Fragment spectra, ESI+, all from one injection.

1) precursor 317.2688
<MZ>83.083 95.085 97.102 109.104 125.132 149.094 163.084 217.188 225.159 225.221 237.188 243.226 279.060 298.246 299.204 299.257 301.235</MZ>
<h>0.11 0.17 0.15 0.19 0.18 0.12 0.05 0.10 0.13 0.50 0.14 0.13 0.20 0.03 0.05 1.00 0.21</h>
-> A weak lead: MG 15:0, C18H36O4, [M+H]+. (p = 0.51). Retention time: 413 s.
Peaks: 95.085 = C7H11+; 97.102 = C7H13+; 125.132 = C9H17+ loss of C9H20O4; 149.094 = C10H13O+ loss of C8H24O3; 225.221 = C15H29O+ loss of C3H8O3; 299.257 = C18H35O3+ loss of H2O; 301.235 = C17H33O4+ loss of CH4

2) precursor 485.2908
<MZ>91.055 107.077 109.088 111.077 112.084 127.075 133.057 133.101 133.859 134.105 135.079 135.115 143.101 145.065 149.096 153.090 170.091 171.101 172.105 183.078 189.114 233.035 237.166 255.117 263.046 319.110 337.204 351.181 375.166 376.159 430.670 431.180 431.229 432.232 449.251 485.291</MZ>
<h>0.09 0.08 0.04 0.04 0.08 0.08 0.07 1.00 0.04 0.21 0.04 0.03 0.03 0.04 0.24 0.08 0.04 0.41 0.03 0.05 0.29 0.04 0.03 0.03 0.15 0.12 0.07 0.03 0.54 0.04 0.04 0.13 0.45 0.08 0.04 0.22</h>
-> [M+H]+ of C29H40O6, probably CCCc1ccc(C2OC(C(O)CO)C3OC(c4ccc(CCC)cc4)OC(CCC)C3O2)cc1. (p = 0.82). Retention time: 418 s.
Peaks: 91.055 = C7H7+ benzyl/tropylium; 127.075 = C7H11O2+; 133.101 = C10H13+; 149.096 = C10H13O+; 153.090 = C9H13O2+; 171.101 = C9H15O3+; 183.078 = C13H11O+; 189.114 = C9H17O4+; 337.204 = C19H29O5+ loss of C10H12O; 485.291 = C29H41O6+ (precursor)
Candidates for C29H40O6 [M+H]+, with the chance of each: CCCc1ccc(C2OC(C(O)CO)C3OC(c4ccc(CCC)cc4)OC(CCC)C3O2)cc1 0.82; something else 0.18

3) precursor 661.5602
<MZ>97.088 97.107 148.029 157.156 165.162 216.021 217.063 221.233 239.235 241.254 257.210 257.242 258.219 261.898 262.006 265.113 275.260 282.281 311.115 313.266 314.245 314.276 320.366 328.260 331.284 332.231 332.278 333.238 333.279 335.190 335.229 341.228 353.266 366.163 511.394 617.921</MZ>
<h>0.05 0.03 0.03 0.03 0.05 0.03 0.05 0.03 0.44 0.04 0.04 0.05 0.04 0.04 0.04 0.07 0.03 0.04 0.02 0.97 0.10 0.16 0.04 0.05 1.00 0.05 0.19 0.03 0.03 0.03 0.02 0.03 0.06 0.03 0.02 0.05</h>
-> A weak lead: MG 16:0, C19H38O4, [2M+H]+. Another ion of the same compound would help confirm this. (p = 0.51). Retention time: 435 s.
Peaks: 165.162 = C12H21+; 239.235 = C16H31O+; 257.210 = C15H29O3+; 331.284 = C19H39O4+; 353.266 = C21H37O4+

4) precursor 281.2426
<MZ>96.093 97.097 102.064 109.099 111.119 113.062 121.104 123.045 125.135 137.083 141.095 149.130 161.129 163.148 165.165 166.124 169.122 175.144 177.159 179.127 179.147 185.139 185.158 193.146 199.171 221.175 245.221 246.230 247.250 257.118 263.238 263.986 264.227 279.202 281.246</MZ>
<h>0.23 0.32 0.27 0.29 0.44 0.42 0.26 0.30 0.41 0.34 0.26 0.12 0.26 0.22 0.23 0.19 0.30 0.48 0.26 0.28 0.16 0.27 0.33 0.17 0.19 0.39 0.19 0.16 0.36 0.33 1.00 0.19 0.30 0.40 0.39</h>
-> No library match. No confident formula. Mass differences fit 2 H2O to 245.221. Retention time: 440 s.

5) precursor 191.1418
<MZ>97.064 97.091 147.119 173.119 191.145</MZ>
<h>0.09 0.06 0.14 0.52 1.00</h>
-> Best ion formula, uncertain: C13H19O+. Possibly formed in the source. Retention time: 463 s.

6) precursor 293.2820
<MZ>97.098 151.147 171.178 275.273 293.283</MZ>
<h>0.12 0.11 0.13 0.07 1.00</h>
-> Best ion formula, uncertain: C20H37O+. Another ion of the same compound would help confirm this. Retention time: 473 s.

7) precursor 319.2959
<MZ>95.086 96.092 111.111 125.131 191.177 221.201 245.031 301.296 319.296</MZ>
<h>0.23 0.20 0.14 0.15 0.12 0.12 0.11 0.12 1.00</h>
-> Best ion formula, uncertain: C22H39O+. Another ion of the same compound would help confirm this. (p = 0.51). Retention time: 481 s.
Peaks: 95.086 = C7H11+; 125.131 = C9H17+ loss of C13H22O; 191.177 = C14H23+ loss of C8H16O; 319.296 = C22H39O+ (precursor)

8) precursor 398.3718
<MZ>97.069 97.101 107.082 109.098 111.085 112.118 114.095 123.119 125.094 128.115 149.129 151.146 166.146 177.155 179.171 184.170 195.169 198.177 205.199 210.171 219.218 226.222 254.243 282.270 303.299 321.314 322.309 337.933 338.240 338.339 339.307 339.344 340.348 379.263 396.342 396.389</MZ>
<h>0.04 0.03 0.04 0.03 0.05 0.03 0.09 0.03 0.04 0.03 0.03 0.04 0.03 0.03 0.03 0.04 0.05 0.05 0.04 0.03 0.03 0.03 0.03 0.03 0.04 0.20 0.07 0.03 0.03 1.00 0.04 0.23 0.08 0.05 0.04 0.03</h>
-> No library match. Candidate ion formulas, none certain: C23H48N3O2+ (57% of fragment height). Retention time: 508 s.

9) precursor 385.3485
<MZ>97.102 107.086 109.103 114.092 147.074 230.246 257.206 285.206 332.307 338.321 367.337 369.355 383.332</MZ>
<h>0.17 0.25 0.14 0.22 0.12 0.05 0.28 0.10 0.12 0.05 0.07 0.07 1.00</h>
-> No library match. No confident formula. Small ions: 147.074 C5H11N2O3+, 107.086 C8H11+, 97.102 C7H13+. Retention time: 526 s.

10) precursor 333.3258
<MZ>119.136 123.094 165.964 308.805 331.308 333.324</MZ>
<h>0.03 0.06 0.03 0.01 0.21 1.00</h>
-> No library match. Candidate ion formulas, none certain: C22H41N2+ (39% of fragment height). Retention time: 543 s.

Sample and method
Mass spectrometer: maXis
Run type: blank
Project: Staphylococcus healthy skin isolates
Accession: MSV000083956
